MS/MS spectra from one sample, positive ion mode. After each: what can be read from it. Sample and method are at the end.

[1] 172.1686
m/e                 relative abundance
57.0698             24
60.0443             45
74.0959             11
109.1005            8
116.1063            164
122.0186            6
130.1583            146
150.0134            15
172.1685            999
Likely N,N-Dibutylacetamide, CCCCN(CCCC)C(C)=O (C10H21NO, [M+H]+). Confidence 0.71. It comes off at 472 s.
Assigned peaks: 172.1685 precursor; 130.1583 C8H20N+ (C2H2O lost); 116.1063 C6H14NO+ (C4H8 lost); 109.1005 C8H13+ (C2H9NO lost); 74.0959 C4H12N+ (C6H10O lost); 60.0443 C2H6NO+; 57.0698 C4H9+
Ranked candidates for C10H21NO [M+H]+: N,N-Dibutylacetamide, CCCCN(CCCC)C(C)=O 0.71; none of these 0.29

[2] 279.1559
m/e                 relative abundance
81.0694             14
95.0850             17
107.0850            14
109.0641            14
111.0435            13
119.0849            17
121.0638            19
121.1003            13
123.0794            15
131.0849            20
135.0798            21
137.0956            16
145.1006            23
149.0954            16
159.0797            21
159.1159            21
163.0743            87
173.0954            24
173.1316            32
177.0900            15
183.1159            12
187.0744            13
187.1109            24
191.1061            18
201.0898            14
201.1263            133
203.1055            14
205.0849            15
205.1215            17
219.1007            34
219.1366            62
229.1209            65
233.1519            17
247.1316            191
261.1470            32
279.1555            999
Ion formula probably C14H24NaO4+. Another ion of the same compound would help confirm this. It comes off at 470 s.

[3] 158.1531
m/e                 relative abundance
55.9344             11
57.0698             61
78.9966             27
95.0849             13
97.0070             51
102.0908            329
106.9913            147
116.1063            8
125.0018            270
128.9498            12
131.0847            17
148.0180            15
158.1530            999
Ion C9H20NO+, likely [M+H]+ of C9H19NO; structure open. It comes off at 464 s.

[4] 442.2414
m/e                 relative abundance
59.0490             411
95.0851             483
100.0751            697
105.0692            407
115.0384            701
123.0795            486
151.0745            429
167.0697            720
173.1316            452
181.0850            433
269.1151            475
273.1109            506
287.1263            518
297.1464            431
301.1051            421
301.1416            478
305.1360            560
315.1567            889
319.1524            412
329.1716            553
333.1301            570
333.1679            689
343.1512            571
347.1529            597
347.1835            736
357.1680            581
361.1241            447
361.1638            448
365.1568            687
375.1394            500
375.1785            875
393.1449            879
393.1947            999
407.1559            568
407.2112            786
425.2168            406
The ion is C22H36NO8+. It comes off at 474 s.

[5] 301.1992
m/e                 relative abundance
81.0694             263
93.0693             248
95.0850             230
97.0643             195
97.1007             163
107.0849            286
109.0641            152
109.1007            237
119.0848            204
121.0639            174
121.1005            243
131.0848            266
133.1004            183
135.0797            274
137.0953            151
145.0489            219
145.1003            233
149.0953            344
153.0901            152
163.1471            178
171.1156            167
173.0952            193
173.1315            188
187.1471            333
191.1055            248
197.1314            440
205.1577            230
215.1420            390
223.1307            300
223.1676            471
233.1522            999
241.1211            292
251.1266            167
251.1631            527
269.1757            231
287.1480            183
Ion C16H29O5+, likely [M+H]+ of C16H28O5; structure open. Confidence 0.85. It comes off at 475 s.
Assigned peaks: 251.1631 C15H23O3+ (CH6O2 lost); 233.1522 C15H21O2+ (CH8O3 lost); 223.1676 C14H23O2+ (C2H6O3 lost); 223.1307 C13H19O3+ (C3H10O2 lost); 215.1420 C15H19O+ (CH10O4 lost); 205.1577 C14H21O+ (C2H8O4 lost); 197.1314 C15H17+; 187.1471 C14H19+; 173.1315 C13H17+; 171.1156 C13H15+; 163.1471 C12H19+; 153.0901 C9H13O2+; 149.0953 C10H13O+; 145.1003 C11H13+; 145.0489 C6H9O4+; 137.0953 C9H13O+; 135.0797 C9H11O+; 133.1004 C10H13+; 131.0848 C10H11+; 121.1005 C9H13+; 121.0639 C8H9O+; 119.0848 C9H11+; 109.1007 C8H13+; 109.0641 C7H9O+; 107.0849 C8H11+; 97.1007 C7H13+; 97.0643 C6H9O+; 95.0850 C7H11+; 93.0693 C7H9+; 81.0694 C6H9+

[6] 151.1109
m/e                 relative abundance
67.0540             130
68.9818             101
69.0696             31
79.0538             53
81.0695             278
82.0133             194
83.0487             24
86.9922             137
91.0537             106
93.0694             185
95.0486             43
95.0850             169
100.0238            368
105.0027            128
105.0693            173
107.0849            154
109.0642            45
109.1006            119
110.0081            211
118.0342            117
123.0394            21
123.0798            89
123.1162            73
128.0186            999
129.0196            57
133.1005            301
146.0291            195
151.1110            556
The ion is C10H15O+. Some main peaks are unassigned, so the spectrum may be mixed. It comes off at 467 s.

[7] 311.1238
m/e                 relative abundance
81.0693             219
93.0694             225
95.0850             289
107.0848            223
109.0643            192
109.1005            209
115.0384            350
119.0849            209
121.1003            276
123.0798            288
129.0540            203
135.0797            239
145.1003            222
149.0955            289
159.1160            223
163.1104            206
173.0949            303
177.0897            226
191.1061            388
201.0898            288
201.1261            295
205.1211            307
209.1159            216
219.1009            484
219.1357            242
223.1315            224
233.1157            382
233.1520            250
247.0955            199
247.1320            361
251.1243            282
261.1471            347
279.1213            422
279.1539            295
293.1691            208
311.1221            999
Ion C14H24KO5+, likely [M+K]+ of C14H24O5; structure open. Another ion of the same compound would help confirm this. Confidence 0.89. It comes off at 466 s.
Assigned peaks: 311.1221 precursor; 223.1315 C13H19O3+ (CH5KO2 lost); 219.1357 C14H19O2+ (H5KO3 lost); 209.1159 C12H17O3+; 205.1211 C13H17O2+; 201.1261 C14H17O+; 191.1061 C12H15O2+; 177.0897 C11H13O2+; 173.0949 C12H13O+; 163.1104 C11H15O+; 159.1160 C12H15+; 149.0955 C10H13O+; 145.1003 C11H13+; 135.0797 C9H11O+; 129.0540 C6H9O3+; 123.0798 C8H11O+; 121.1003 C9H13+; 119.0849 C9H11+; 115.0384 C5H7O3+; 109.1005 C8H13+; 109.0643 C7H9O+; 107.0848 C8H11+; 95.0850 C7H11+; 93.0694 C7H9+; 81.0693 C6H9+

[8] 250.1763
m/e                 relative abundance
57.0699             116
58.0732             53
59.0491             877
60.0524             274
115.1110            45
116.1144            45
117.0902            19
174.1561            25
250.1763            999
[M+Na]+ of C13H25NO2; a weak lead is 13-aminotridec-8-enoic acid, NCCCCC=CCCCCCCC(=O)O or something close to it. Another ion of the same compound would help confirm this. Confidence 0.62. It comes off at 461 s.
Assigned peaks: 250.1763 precursor; 115.1110 C7H15O+; 59.0491 C3H7O+; 57.0699 C4H9+

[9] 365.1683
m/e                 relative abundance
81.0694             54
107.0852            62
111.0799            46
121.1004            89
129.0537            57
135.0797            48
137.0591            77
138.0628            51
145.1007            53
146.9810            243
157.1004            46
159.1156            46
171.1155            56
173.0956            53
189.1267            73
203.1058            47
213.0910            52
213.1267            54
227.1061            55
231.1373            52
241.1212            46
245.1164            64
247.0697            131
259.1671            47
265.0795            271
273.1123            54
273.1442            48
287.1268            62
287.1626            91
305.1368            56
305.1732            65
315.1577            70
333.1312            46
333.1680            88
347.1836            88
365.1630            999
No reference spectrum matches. Formula: undetermined. By mass alone: 171.1155 C13H15+, 159.1156 C12H15+, 157.1004 C12H13+, 145.1007 C11H13+, 137.0591 C8H9O2+, 135.0797 C9H11O+, 129.0537 C6H9O3+, 121.1004 C9H13+, 111.0799 C7H11O+, 107.0852 C8H11+, 81.0694 C6H9+. It comes off at 469 s.

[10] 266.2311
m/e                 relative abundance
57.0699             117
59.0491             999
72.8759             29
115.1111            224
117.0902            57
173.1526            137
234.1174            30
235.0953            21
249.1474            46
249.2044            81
[M+NH4]+ of C13H28O4; a weak lead is Tri(propylene glycol) butyl ether, CCCCOCC(C)OCC(C)OCC(C)O or something close to it. Confidence 0.56. It comes off at 461 s.
Assigned peaks: 249.2044 C13H29O4+ (NH3 lost); 173.1526 C10H21O2+ (C3H11NO2 lost); 117.0902 C6H13O2+; 115.1111 C7H15O+; 59.0491 C3H7O+; 57.0699 C4H9+
Ranked candidates for C13H28O4 [M+NH4]+: Tri(propylene glycol) butyl ether, CCCCOCC(C)OCC(C)OCC(C)O 0.37; 3-[3-(3-butoxypropoxy)propoxy]propan-1-ol, CCCCOCCCOCCCOCCCO 0.14; none of these 0.49

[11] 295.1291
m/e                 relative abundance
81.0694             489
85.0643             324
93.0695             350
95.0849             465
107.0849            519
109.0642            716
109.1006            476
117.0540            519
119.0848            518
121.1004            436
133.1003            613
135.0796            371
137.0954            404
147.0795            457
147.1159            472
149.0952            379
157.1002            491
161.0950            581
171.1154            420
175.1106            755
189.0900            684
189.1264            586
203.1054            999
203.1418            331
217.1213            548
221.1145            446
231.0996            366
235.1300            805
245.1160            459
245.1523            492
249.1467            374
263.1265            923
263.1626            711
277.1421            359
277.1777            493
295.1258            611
Ion C14H24KO4+, likely [M+K]+ of C14H24O4; structure open. Another ion of the same compound would help confirm this. Confidence 0.73. It comes off at 471 s.
Assigned peaks: 295.1258 precursor; 203.1418 C14H19O+ (H5KO3 lost); 189.1264 C13H17O+; 175.1106 C12H15O+; 171.1154 C13H15+; 161.0950 C11H13O+; 157.1002 C12H13+; 149.0952 C10H13O+; 147.1159 C11H15+; 147.0795 C10H11O+; 137.0954 C9H13O+; 135.0796 C9H11O+; 133.1003 C10H13+; 121.1004 C9H13+; 119.0848 C9H11+; 117.0540 C5H9O3+; 109.1006 C8H13+; 109.0642 C7H9O+; 107.0849 C8H11+; 95.0849 C7H11+; 93.0695 C7H9+; 85.0643 C5H9O+; 81.0694 C6H9+

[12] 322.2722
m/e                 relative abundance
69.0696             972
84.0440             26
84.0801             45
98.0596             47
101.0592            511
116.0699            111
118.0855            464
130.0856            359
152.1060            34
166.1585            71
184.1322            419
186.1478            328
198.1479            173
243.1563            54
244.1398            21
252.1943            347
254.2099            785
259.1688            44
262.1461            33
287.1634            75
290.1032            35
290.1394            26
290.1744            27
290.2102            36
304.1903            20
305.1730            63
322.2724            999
Ion C20H36NO2+, likely [M+H]+ of C20H35NO2; structure open. Confidence 0.87. It comes off at 460 s.
Assigned peaks: 322.2724 precursor; 254.2099 C15H28NO2+ (C5H8 lost); 252.1943 C15H26NO2+ (C5H10 lost); 198.1479 C11H20NO2+; 186.1478 C10H20NO2+; 184.1322 C10H18NO2+; 166.1585 C11H20N+; 130.0856 C6H12NO2+; 118.0855 C5H12NO2+; 116.0699 C5H10NO2+; 101.0592 C5H9O2+; 98.0596 C5H8NO+; 84.0801 C5H10N+; 69.0696 C5H9+

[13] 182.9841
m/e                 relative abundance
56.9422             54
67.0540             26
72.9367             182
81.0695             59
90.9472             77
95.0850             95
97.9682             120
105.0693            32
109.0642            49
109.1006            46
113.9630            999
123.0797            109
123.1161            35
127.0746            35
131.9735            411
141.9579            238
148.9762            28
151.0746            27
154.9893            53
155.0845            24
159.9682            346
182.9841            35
Reads as inorganic or metal-containing ion. Confidence 0.80. It comes off at 475 s.

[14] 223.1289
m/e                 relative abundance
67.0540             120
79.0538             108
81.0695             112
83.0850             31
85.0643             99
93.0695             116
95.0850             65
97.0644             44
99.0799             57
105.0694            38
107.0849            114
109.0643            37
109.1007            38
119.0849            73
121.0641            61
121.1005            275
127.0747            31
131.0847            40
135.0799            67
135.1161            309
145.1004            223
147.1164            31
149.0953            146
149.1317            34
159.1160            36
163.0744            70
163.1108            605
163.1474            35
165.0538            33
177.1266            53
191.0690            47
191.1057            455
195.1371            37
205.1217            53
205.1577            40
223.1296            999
Ion C11H20NaO3+, likely [M+Na]+ of C11H20O3; structure open. Another ion of the same compound would help confirm this. Confidence 0.81. It comes off at 466 s.
Assigned peaks: 223.1296 precursor; 163.1108 C11H15O+ (H5NaO2 lost); 149.1317 C11H17+ (H3NaO3 lost); 149.0953 C10H13O+ (CH7NaO2 lost); 147.1164 C11H15+ (H5NaO3 lost); 145.1004 C11H13+ (H7NaO3 lost); 135.1161 C10H15+ (CH5NaO3 lost); 135.0799 C9H11O+ (C2H9NaO2 lost); 131.0847 C10H11+ (CH9NaO3 lost); 127.0747 C7H11O2+ (C4H9NaO lost); 121.1005 C9H13+; 121.0641 C8H9O+; 119.0849 C9H11+; 109.1007 C8H13+; 109.0643 C7H9O+; 107.0849 C8H11+; 105.0694 C8H9+; 99.0799 C6H11O+; 97.0644 C6H9O+; 95.0850 C7H11+; 93.0695 C7H9+; 85.0643 C5H9O+; 83.0850 C6H11+; 81.0695 C6H9+; 79.0538 C6H7+; 67.0540 C5H7+

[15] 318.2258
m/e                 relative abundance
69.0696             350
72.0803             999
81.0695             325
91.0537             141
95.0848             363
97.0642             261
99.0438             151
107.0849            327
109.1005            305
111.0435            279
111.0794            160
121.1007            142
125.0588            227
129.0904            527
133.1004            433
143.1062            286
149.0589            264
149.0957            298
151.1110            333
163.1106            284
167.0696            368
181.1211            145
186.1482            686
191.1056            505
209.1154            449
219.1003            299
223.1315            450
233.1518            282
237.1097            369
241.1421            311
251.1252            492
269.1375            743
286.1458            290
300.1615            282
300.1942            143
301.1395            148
Ion formula probably C16H32NO5+. Confidence 0.56. It comes off at 465 s.
Assigned peaks: 241.1421 C13H21O4+ (C3H11NO lost); 233.1518 C15H21O2+ (CH11NO3 lost); 223.1315 C13H19O3+ (C3H13NO2 lost); 186.1482 C10H20NO2+; 167.0696 C9H11O3+; 163.1106 C11H15O+; 151.1110 C10H15O+; 149.0957 C10H13O+; 149.0589 C9H9O2+; 143.1062 C8H15O2+; 133.1004 C10H13+; 129.0904 C7H13O2+; 125.0588 C7H9O2+; 121.1007 C9H13+; 111.0794 C7H11O+; 111.0435 C6H7O2+; 109.1005 C8H13+; 107.0849 C8H11+; 99.0438 C5H7O2+; 97.0642 C6H9O+; 95.0848 C7H11+; 91.0537 C7H7+; 81.0695 C6H9+; 72.0803 C4H10N+; 69.0696 C5H9+

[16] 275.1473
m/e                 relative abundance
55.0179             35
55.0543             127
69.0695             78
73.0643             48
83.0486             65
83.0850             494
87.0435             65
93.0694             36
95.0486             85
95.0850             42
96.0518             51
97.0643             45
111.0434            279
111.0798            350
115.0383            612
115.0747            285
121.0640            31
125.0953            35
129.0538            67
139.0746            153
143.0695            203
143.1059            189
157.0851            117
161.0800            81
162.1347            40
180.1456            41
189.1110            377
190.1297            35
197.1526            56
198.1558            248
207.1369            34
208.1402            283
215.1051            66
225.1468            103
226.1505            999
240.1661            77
The ion is C13H23O6+. Another ion of the same compound would help confirm this. Confidence 0.96. It comes off at 471 s.
Assigned peaks: 197.1526 C12H21O2+ (CH2O4 lost); 189.1110 C9H17O4+ (C4H6O2 lost); 161.0800 C7H13O4+; 157.0851 C8H13O3+; 143.1059 C8H15O2+; 143.0695 C7H11O3+; 139.0746 C8H11O2+; 129.0538 C6H9O3+; 115.0747 C6H11O2+; 115.0383 C5H7O3+; 111.0798 C7H11O+; 111.0434 C6H7O2+; 97.0643 C6H9O+; 95.0850 C7H11+; 95.0486 C6H7O+; 87.0435 C4H7O2+; 83.0850 C6H11+; 83.0486 C5H7O+; 73.0643 C4H9O+; 69.0695 C5H9+; 55.0543 C4H7+

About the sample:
Listed for the study as a whole: environmental samples, Synechococcus
Instrument: Q Exactive Plus
Preparation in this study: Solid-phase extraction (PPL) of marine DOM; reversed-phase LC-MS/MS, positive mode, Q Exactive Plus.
Method: positive mode MS2, Q Exactive Plus
Material: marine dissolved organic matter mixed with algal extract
Title: DOM Inter-Laboratory-LCMS-2021-Lab030
Tags: DOM, Interlab study
